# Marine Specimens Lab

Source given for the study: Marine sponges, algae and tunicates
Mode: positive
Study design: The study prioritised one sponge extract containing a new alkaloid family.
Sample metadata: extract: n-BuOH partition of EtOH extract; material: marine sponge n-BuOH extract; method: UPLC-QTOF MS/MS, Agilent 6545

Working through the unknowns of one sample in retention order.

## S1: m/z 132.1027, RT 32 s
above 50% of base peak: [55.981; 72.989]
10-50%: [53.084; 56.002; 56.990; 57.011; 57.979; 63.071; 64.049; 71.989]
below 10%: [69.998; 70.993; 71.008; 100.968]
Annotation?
Ion formula C6H14NO2+; adduct and structure open. Much of the strong signal is not assigned to this ion.

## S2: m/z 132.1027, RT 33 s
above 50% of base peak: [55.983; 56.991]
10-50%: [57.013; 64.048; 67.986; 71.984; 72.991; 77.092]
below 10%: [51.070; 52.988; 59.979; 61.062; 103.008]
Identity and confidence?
Ion formula C6H14NO2+; adduct and structure open. Much of the strong signal is not assigned to this ion.

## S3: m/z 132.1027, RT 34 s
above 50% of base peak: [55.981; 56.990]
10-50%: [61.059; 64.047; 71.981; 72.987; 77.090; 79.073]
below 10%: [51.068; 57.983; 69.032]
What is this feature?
Ion formula C6H14NO2+; adduct and structure open. A better scan would help confirm this. Much of the strong signal is not assigned to this ion.

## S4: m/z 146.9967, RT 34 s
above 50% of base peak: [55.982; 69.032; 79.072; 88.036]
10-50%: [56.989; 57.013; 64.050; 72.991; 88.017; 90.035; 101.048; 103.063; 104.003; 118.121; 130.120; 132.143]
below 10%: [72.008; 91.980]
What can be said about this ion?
Low-mass fragments fit 72.991 C2HO3+, 72.008 C2H2NO2+.

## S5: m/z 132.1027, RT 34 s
above 50% of base peak: [58.066 [C3H8N+ (C3H6O2 lost)]]
10-50%: [55.935; 56.942; 72.939]
below 10%: [56.965; 59.072; 60.044 [C2H6NO+ (C4H8O lost)]; 60.987; 63.025; 70.940; 71.929; 77.036; 88.914]
What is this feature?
C6H14NO2+; most likely C6H13NO2 as [M+H]+. No structure assigned.

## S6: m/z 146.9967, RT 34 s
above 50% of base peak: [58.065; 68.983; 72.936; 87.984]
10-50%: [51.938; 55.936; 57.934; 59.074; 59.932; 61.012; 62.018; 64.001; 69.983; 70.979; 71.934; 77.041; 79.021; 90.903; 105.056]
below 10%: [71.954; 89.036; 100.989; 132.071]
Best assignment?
Reads as inorganic or metal-containing ion. A better scan would help confirm this.

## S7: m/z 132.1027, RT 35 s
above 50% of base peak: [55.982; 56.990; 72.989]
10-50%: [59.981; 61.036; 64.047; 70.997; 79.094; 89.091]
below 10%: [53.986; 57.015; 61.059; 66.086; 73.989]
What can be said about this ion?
Ion formula C6H14NO2+; adduct and structure open. A better scan would help confirm this. Much of the strong signal is not assigned to this ion.

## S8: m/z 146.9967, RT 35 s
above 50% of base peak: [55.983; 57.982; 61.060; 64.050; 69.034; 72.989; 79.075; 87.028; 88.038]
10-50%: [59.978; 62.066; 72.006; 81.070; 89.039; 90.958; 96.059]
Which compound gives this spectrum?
No annotation.

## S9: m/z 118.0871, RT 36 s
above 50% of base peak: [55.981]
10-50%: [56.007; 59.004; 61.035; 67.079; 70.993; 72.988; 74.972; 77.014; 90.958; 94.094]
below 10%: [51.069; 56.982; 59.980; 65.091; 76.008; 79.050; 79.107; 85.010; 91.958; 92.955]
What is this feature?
Ion formula C5H12NO2+; adduct and structure open. Much of the strong signal is not assigned to this ion.

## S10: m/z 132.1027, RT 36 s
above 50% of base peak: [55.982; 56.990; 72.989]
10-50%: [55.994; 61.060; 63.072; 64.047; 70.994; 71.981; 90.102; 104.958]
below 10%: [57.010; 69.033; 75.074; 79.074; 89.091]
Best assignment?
Ion formula C6H14NO2+; adduct and structure open. A better scan would help confirm this. Much of the strong signal is not assigned to this ion.

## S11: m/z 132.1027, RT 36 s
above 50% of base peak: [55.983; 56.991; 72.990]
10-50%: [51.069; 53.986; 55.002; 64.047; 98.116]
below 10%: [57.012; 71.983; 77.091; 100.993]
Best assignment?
Ion formula C6H14NO2+; adduct and structure open. Much of the strong signal is not assigned to this ion.

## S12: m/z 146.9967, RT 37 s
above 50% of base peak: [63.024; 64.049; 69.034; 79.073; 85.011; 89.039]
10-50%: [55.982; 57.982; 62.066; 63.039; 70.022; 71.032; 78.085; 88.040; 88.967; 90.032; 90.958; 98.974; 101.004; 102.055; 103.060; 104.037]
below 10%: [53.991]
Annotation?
Unknown.

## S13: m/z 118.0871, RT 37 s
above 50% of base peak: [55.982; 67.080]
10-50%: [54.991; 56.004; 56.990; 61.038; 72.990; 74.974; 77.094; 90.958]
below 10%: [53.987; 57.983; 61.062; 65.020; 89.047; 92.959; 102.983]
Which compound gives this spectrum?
Ion formula C5H12NO2+; adduct and structure open. A better scan would help confirm this. Much of the strong signal is not assigned to this ion.

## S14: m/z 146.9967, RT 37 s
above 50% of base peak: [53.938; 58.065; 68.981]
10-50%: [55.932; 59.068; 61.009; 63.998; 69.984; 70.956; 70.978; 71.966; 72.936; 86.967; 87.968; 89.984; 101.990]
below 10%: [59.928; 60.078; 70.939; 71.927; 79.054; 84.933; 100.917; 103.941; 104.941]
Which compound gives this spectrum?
Reads as inorganic or metal-containing ion. A better scan would help confirm this.

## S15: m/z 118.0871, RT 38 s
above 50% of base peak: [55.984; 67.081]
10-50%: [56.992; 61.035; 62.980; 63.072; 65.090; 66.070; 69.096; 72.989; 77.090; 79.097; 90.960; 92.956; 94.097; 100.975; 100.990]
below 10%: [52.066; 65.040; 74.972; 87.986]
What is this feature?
Ion formula C5H12NO2+; adduct and structure open. A better scan would help confirm this. Much of the strong signal is not assigned to this ion.

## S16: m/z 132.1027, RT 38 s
above 50% of base peak: [58.066 [C3H8N+ (C3H6O2 lost)]]
10-50%: [55.936; 72.938]
below 10%: [53.938; 55.948; 56.943; 56.965; 59.070; 61.014; 61.946; 63.999; 71.928; 78.044]
What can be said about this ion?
C6H14NO2+; most likely C6H13NO2 as [M+H]+. No structure assigned.
